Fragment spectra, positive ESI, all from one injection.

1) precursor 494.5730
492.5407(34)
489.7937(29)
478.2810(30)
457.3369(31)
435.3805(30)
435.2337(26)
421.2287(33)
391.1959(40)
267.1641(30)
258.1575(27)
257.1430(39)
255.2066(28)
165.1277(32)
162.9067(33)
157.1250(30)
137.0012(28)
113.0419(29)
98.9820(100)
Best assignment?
Not annotated. It comes off at 533 s.

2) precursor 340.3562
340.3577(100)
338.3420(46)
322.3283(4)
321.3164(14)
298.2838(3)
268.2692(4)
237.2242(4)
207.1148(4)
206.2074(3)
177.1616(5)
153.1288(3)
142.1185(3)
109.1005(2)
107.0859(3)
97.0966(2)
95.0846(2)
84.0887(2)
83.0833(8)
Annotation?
Ion formula C22H46NO+; adduct and structure open. A better scan would help confirm this. It comes off at 535 s.

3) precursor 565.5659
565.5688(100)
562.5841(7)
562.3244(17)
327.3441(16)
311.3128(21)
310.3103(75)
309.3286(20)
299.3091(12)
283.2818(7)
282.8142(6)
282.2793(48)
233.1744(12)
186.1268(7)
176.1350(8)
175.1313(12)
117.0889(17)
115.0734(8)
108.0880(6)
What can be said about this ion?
Ion formula probably C36H73N2O2+. It comes off at 538 s.

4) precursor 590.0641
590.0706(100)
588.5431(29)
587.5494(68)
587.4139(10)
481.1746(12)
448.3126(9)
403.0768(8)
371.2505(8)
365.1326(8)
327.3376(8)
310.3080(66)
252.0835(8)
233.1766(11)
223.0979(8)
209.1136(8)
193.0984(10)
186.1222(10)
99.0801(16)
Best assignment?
Reads as inorganic or metal-containing ion. A better scan would help confirm this. It comes off at 539 s.

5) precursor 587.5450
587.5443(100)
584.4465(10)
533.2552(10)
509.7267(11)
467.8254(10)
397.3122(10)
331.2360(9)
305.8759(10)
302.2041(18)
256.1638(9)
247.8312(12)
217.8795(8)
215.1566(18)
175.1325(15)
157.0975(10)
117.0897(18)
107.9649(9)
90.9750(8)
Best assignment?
Ion formula probably C36H72N2NaO2+. Another ion of the same compound would help confirm this. It comes off at 541 s.

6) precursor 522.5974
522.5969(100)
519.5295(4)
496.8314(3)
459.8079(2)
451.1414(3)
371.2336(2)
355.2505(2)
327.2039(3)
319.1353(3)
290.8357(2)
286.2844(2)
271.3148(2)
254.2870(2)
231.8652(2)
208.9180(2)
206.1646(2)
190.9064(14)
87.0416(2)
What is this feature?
Ion formula probably C36H76N+. It comes off at 551 s.

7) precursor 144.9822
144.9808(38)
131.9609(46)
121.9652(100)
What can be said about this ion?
Reads as inorganic or metal-containing ion. It comes off at 554 s.

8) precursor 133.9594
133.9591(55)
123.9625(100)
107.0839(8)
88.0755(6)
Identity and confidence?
Reads as inorganic or metal-containing ion. A better scan would help confirm this. It comes off at 556 s.

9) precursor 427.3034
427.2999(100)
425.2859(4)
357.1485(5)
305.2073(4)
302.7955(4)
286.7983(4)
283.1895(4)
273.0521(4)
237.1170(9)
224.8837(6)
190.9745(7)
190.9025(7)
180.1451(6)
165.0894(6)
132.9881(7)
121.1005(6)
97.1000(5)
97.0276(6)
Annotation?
Ion formula probably C22H44NaO6+. A better scan would help confirm this. It comes off at 558 s.

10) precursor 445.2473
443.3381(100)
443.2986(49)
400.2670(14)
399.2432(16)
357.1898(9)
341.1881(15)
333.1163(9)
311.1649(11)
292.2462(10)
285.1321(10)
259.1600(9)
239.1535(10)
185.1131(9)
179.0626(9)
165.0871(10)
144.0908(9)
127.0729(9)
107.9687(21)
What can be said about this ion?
Mass differences fit CH2O2 to 399.2432. It comes off at 562 s.

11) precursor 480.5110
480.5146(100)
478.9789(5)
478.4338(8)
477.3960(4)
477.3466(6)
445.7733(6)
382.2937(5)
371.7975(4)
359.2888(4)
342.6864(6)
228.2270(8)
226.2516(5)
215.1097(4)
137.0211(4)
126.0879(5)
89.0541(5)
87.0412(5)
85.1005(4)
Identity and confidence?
Ion formula probably C32H66NO+. A better scan would help confirm this. It comes off at 565 s.

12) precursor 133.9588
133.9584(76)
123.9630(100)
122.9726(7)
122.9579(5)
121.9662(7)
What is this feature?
Reads as inorganic or metal-containing ion. It comes off at 577 s.

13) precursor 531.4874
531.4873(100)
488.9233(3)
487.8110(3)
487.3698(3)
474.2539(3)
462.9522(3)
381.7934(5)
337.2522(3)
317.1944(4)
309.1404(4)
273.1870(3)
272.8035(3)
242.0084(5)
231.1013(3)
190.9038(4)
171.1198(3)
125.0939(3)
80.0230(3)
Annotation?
Ion formula probably C32H64N2NaO2+. Another ion of the same compound would help confirm this. It comes off at 582 s.

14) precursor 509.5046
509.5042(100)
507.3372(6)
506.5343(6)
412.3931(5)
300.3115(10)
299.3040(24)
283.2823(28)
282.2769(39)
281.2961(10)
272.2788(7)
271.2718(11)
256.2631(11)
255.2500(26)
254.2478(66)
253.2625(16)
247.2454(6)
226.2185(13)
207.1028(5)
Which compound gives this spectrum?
Ion formula probably C32H65N2O2+. A better scan would help confirm this. It comes off at 582 s.
Peak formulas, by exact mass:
m/z 253.2625 C16H33N2+
m/z 254.2478 C16H32NO+
m/z 256.2631 C16H34NO+
m/z 281.2961 C18H37N2+
m/z 282.2769 C18H36NO+
m/z 299.3040 C18H39N2O+
m/z 509.5042 precursor

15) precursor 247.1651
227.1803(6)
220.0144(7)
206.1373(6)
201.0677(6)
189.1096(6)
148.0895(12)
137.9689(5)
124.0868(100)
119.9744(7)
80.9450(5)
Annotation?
Ion formula C11H23N2O4+; adduct and structure open. A better scan would help confirm this. It comes off at 585 s.

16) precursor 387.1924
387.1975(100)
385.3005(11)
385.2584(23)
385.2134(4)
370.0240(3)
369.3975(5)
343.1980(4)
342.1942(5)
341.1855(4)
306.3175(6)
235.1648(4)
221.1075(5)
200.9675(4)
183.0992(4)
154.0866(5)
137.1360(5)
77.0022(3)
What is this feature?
Mass differences fit CH2O2 to 341.1855. It comes off at 590 s.

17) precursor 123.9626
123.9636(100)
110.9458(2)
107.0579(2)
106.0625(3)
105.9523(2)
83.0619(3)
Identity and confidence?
Reads as inorganic or metal-containing ion. A better scan would help confirm this. It comes off at 596 s.

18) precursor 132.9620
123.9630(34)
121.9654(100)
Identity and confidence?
Reads as inorganic or metal-containing ion. It comes off at 603 s.

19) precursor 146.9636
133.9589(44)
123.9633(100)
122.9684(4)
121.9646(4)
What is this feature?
Reads as inorganic or metal-containing ion. It comes off at 604 s.

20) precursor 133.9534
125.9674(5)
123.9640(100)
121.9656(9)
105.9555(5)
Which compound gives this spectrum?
Reads as inorganic or metal-containing ion. It comes off at 605 s.

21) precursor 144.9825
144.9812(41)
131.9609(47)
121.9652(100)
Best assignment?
Reads as inorganic or metal-containing ion. It comes off at 605 s.

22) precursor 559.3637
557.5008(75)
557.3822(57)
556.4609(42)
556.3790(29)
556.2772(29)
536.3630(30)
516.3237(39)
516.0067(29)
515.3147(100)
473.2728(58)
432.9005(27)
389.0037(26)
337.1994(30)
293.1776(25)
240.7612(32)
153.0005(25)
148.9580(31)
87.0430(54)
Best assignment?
Not annotated. It comes off at 609 s.

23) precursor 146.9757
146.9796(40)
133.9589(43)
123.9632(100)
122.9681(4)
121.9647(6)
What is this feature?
Reads as inorganic or metal-containing ion. It comes off at 610 s.

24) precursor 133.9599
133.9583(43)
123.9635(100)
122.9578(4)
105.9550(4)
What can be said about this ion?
Reads as inorganic or metal-containing ion. A better scan would help confirm this. It comes off at 610 s.

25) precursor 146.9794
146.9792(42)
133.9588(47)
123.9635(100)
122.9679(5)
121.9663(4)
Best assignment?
Reads as inorganic or metal-containing ion. It comes off at 614 s.

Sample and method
MS platform: maXis
Study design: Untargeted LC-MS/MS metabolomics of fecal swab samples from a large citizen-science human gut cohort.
Sample metadata: run type: blank
Study: AmericanGut3K dataset
